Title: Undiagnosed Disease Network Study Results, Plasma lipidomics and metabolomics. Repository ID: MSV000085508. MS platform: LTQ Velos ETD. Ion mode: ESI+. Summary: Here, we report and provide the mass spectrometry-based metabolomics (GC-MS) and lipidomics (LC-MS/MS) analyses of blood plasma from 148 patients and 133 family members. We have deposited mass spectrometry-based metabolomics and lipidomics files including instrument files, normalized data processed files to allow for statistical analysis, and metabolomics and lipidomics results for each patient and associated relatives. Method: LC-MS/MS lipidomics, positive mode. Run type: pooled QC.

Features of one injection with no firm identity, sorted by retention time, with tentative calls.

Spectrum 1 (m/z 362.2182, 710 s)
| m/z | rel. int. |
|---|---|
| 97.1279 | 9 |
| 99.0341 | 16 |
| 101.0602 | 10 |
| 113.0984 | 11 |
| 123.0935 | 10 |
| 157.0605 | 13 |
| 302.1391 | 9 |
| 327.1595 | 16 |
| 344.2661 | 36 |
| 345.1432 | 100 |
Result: Ion formula C17H32NO7+; adduct and structure open. This scan alone may not settle the call.

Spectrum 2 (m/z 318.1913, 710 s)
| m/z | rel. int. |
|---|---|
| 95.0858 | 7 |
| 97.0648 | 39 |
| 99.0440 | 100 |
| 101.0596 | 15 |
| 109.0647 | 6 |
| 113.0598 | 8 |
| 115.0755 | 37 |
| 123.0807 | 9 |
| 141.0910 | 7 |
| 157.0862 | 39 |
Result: Likely formula C15H24O6 ([M+NH4]+, ion C15H28NO6+). (p = 0.87).
Structure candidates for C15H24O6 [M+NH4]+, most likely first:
CC=COC1C(C2COC(C)(C)O2)OC2OC(C)(C)OC21, p=0.11
not listed, p=0.89
Annotated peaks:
157.0862 C8H13O3+
141.0910 C8H13O2+
123.0807 C8H11O+
115.0755 C6H11O2+
113.0598 C6H9O2+
109.0647 C7H9O+
101.0596 C5H9O2+
99.0440 C5H7O2+
97.0648 C6H9O+
95.0858 C7H11+

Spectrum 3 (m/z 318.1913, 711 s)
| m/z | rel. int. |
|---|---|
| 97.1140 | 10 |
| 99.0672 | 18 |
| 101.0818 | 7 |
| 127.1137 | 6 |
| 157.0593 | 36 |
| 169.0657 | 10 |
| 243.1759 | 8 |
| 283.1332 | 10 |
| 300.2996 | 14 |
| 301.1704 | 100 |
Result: Tentative composition C15H28NO6+. This scan alone may not settle the call. Some main peaks are unassigned, so the spectrum may be mixed.

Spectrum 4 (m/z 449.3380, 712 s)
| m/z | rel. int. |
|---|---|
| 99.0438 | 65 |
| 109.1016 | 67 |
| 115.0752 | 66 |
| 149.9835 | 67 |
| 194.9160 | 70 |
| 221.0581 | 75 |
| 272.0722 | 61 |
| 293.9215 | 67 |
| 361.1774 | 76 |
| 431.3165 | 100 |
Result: Tentative composition C26H45N2O4+. This scan alone may not settle the call.

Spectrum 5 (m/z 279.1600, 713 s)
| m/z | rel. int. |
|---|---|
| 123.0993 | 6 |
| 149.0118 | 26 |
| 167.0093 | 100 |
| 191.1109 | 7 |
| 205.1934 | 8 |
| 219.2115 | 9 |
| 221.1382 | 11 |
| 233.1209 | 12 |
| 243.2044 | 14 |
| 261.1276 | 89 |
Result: Tentative composition C16H23O4+. This scan alone may not settle the call. Some main peaks are unassigned, so the spectrum may be mixed.

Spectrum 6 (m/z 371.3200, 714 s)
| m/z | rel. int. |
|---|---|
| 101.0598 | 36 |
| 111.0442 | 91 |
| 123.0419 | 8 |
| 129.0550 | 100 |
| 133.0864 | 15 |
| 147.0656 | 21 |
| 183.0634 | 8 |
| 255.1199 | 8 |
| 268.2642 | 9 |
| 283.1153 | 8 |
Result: Likely siloxane background ion. This scan alone may not settle the call. (p = 0.93)

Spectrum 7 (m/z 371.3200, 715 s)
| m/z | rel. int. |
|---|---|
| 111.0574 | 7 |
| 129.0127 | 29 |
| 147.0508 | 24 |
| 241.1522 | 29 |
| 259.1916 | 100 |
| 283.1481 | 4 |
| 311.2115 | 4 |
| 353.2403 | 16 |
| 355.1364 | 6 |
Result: Likely siloxane background ion. This scan alone may not settle the call. (p = 0.93)

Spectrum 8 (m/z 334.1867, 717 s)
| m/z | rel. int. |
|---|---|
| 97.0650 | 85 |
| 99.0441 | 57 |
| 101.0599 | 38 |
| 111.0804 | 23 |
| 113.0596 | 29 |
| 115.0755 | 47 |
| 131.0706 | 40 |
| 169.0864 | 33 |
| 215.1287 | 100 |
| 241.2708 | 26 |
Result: Tentative composition C15H28NO7+. This spectrum alone may not be enough to confirm it. (p = 0.82).
Annotated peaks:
215.1287 C11H19O4+
169.0864 C9H13O3+
131.0706 C6H11O3+
115.0755 C6H11O2+
113.0596 C6H9O2+
111.0804 C7H11O+
101.0599 C5H9O2+
99.0441 C5H7O2+
97.0650 C6H9O+

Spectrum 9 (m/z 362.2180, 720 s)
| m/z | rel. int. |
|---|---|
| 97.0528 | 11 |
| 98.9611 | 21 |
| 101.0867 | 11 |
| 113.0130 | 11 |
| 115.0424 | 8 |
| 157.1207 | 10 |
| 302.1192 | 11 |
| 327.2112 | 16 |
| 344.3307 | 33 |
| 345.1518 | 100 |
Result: Ion formula C17H32NO7+; adduct and structure open. This scan alone may not settle the call.

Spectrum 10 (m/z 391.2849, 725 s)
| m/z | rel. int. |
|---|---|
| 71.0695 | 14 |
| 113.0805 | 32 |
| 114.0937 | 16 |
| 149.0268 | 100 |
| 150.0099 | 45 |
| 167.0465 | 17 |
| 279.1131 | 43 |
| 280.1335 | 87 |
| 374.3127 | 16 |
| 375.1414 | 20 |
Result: Tentative composition C24H39O4+. Some main peaks are unassigned, so the spectrum may be mixed.

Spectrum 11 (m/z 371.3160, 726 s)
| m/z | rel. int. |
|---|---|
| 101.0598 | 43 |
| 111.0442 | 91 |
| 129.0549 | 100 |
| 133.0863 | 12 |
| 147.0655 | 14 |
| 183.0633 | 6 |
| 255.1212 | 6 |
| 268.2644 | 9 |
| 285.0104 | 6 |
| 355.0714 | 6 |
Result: [M+H]+ of C22H42O4; best candidate, uncertain: Di(2-ethylhexyl) adipate, CCCCC(CC)COC(=O)CCCCC(=O)OCC(CC)CCCC. Likely class: Fatty Acyls. (p = 0.67).
Structure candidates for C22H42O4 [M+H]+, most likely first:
Di(2-ethylhexyl) adipate, CCCCC(CC)COC(=O)CCCCC(=O)OCC(CC)CCCC, p=0.67
Dioctyl adipate, CCCCCCCCOC(=O)CCCCC(=O)OCCCCCCCC, p=0.11
not listed, p=0.22
Annotated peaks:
147.0655 C6H11O4+
129.0549 C6H9O3+
111.0442 C6H7O2+
101.0598 C5H9O2+

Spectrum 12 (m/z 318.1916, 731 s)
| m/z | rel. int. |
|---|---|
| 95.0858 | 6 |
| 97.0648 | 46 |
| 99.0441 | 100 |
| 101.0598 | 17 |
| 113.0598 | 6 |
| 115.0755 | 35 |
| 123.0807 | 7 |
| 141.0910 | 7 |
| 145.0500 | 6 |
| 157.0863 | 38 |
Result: Likely formula C15H24O6 ([M+NH4]+, ion C15H28NO6+). (p = 0.88).
Structure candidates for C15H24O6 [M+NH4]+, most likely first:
CC=COC1C(C2COC(C)(C)O2)OC2OC(C)(C)OC21, p=0.11
not listed, p=0.89
Annotated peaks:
157.0863 C8H13O3+
145.0500 C6H9O4+
141.0910 C8H13O2+
123.0807 C8H11O+
115.0755 C6H11O2+
113.0598 C6H9O2+
101.0598 C5H9O2+
99.0441 C5H7O2+
97.0648 C6H9O+
95.0858 C7H11+

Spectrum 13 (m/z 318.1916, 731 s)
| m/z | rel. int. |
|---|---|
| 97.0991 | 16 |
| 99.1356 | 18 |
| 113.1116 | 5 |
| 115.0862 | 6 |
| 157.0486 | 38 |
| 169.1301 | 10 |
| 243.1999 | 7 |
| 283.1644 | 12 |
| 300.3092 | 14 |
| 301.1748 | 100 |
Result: Ion formula C15H28NO6+; adduct and structure open. This scan alone may not settle the call. Some main peaks are unassigned, so the spectrum may be mixed.

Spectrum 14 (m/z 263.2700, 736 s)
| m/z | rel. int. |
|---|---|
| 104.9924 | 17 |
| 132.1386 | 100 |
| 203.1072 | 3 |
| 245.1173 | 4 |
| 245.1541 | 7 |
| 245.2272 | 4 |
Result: Tentative composition C14H35N2O2+. (p = 0.74).
Annotated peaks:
132.1386 C7H18NO+

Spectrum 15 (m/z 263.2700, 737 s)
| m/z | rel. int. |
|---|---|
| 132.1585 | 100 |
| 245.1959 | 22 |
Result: Tentative composition C14H35N2O2+. This scan alone may not settle the call. Some main peaks are unassigned, so the spectrum may be mixed.

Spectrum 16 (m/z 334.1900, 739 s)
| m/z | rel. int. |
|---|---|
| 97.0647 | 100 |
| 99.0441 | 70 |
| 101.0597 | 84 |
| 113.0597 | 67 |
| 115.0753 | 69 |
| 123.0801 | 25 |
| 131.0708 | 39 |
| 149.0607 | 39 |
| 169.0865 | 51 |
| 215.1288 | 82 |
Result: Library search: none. No confident formula. By mass alone: 131.0708 C6H11O3+.

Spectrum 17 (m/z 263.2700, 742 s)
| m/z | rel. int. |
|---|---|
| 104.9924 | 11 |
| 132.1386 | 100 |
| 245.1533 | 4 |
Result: Tentative composition C14H35N2O2+. (p = 0.74).
Annotated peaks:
132.1386 C7H18NO+

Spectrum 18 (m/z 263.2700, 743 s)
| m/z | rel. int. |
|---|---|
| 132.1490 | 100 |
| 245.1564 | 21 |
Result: Tentative composition C14H35N2O2+. This scan alone may not settle the call. Some main peaks are unassigned, so the spectrum may be mixed.

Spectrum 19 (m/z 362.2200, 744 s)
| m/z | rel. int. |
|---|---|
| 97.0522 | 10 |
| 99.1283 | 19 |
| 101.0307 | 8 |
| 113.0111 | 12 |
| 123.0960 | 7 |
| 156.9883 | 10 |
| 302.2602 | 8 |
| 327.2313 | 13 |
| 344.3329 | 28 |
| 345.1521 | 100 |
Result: Tentative composition C17H32NO7+. This scan alone may not settle the call.

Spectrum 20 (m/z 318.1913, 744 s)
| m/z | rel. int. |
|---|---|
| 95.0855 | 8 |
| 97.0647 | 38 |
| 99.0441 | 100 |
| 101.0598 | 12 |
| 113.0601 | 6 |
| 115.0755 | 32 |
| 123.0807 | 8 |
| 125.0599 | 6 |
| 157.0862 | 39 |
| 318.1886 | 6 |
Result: Likely formula C15H24O6 ([M+NH4]+, ion C15H28NO6+). (p = 0.87).
Structure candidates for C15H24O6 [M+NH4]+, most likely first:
CC=COC1C(C2COC(C)(C)O2)OC2OC(C)(C)OC21, p=0.11
not listed, p=0.89
Annotated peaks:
318.1886 precursor
157.0862 C8H13O3+
125.0599 C7H9O2+
123.0807 C8H11O+
115.0755 C6H11O2+
113.0601 C6H9O2+
101.0598 C5H9O2+
99.0441 C5H7O2+
97.0647 C6H9O+
95.0855 C7H11+

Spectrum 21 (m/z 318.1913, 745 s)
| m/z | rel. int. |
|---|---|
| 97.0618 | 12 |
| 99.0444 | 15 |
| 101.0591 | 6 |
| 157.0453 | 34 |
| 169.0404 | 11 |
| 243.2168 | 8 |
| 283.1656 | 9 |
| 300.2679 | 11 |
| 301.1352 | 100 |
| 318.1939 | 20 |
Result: Ion formula C15H28NO6+; adduct and structure open. This scan alone may not settle the call. Some main peaks are unassigned, so the spectrum may be mixed.

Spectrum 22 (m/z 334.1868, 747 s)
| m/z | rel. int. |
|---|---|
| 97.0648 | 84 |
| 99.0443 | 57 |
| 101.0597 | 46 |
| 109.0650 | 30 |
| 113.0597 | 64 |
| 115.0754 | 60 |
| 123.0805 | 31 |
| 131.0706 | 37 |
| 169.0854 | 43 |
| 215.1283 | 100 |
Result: Tentative composition C15H28NO7+. This spectrum alone may not be enough to confirm it. (p = 0.80).
Annotated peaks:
215.1283 C11H19O4+
169.0854 C9H13O3+
131.0706 C6H11O3+
123.0805 C8H11O+
115.0754 C6H11O2+
113.0597 C6H9O2+
109.0650 C7H9O+
101.0597 C5H9O2+
99.0443 C5H7O2+
97.0648 C6H9O+

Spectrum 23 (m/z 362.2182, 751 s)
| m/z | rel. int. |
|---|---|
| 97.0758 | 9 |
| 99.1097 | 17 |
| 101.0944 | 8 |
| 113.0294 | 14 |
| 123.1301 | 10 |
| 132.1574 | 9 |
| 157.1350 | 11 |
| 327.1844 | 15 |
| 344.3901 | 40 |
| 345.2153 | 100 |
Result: Ion formula C17H32NO7+; adduct and structure open. This scan alone may not settle the call.

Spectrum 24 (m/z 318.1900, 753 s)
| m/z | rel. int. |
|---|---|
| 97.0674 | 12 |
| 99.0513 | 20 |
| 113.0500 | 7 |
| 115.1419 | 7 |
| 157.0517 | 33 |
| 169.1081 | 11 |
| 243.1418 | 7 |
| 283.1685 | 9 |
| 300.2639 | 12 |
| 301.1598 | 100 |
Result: Ion formula C15H28NO6+; adduct and structure open. This scan alone may not settle the call.

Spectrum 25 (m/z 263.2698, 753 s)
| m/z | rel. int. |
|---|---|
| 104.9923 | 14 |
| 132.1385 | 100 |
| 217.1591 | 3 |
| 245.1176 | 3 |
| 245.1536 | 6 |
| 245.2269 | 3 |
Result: Tentative composition C14H35N2O2+. (p = 0.74).
Annotated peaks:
132.1385 C7H18NO+

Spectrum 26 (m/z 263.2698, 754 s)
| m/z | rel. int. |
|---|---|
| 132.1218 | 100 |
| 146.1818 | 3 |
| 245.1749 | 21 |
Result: Tentative composition C14H35N2O2+. This scan alone may not settle the call. Some main peaks are unassigned, so the spectrum may be mixed.

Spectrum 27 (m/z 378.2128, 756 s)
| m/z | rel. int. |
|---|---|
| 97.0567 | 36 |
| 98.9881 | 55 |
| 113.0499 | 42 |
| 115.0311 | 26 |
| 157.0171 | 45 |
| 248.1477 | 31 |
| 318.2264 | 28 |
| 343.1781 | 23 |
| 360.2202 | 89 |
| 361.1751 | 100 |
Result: Tentative composition C17H32NO8+. This scan alone may not settle the call.

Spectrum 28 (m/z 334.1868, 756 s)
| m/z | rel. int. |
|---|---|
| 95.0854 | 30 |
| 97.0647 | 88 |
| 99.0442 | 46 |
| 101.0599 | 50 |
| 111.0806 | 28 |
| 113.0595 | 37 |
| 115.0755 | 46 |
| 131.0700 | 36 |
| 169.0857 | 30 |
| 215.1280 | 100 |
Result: Tentative composition C15H28NO7+. This spectrum alone may not be enough to confirm it. (p = 0.81).
Annotated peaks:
215.1280 C11H19O4+
169.0857 C9H13O3+
131.0700 C6H11O3+
115.0755 C6H11O2+
113.0595 C6H9O2+
111.0806 C7H11O+
101.0599 C5H9O2+
99.0442 C5H7O2+
97.0647 C6H9O+
95.0854 C7H11+

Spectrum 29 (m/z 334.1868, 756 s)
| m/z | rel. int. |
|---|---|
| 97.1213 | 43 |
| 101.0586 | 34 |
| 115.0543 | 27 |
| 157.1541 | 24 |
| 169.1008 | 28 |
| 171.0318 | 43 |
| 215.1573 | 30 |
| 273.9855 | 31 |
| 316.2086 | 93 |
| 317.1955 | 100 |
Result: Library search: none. No confident formula. By mass alone: 169.1008 C13H13+, 115.0543 C9H7+.

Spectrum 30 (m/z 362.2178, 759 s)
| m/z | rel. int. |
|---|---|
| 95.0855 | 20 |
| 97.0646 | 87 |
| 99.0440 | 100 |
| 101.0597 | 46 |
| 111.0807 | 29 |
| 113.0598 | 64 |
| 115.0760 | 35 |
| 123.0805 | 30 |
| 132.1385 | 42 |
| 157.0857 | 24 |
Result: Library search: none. Candidate ion formulas, none certain: C17H32NO7+ 0.72. Under C17H32NO7+: assigned ions: 157.0857 C8H13O3+, 123.0805 C8H11O+, 115.0760 C6H11O2+, 113.0598 C6H9O2+, 111.0807 C7H11O+, 101.0597 C5H9O2+, 99.0440 C5H7O2+, 97.0646 C6H9O+, 95.0855 C7H11+.

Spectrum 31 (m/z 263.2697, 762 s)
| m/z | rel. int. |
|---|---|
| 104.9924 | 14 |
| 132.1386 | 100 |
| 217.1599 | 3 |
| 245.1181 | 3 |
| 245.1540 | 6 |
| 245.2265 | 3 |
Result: Tentative composition C14H35N2O2+. (p = 0.74).
Annotated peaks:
132.1386 C7H18NO+

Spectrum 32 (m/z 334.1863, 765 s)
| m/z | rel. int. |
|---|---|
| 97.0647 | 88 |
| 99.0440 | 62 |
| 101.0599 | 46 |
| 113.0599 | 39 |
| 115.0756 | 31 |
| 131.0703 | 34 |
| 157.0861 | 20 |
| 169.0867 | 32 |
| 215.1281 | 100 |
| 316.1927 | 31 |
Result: Tentative composition C15H28NO7+. This spectrum alone may not be enough to confirm it. (p = 0.82).
Annotated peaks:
215.1281 C11H19O4+
169.0867 C9H13O3+
157.0861 C8H13O3+
131.0703 C6H11O3+
115.0756 C6H11O2+
113.0599 C6H9O2+
101.0599 C5H9O2+
99.0440 C5H7O2+
97.0647 C6H9O+

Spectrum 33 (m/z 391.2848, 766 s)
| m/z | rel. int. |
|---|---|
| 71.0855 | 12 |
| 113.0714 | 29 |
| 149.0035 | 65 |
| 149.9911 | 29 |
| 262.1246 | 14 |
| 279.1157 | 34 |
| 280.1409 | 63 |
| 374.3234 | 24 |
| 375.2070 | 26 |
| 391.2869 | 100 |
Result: Tentative composition C24H39O4+. This scan alone may not settle the call. Some main peaks are unassigned, so the spectrum may be mixed.

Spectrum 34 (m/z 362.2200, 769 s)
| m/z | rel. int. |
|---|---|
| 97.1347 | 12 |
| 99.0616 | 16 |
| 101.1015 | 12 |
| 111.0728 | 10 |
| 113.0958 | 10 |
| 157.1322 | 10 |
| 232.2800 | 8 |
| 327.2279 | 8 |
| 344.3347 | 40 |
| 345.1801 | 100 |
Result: Ion formula C17H32NO7+; adduct and structure open. This scan alone may not settle the call.
